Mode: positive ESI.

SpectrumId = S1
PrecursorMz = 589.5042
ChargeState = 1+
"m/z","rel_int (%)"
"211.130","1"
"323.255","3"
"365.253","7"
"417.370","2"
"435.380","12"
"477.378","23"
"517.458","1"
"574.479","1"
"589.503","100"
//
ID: Likely inorganic or metal-containing ion. This scan alone may not settle the call. It comes off at 1646 s.

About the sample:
Species: Homo sapiens
Instrument: LTQ Orbitrap Velos
Preparation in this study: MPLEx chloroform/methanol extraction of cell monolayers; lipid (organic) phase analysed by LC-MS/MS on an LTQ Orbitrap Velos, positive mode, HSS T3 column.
This injection: material: primary human airway epithelial cells; time: 24 h; method: lipidomics LC-MS/MS positive mode, HSS T3 column, LTQ Orbitrap Velos; treatment: icMERS-CoV infection
Data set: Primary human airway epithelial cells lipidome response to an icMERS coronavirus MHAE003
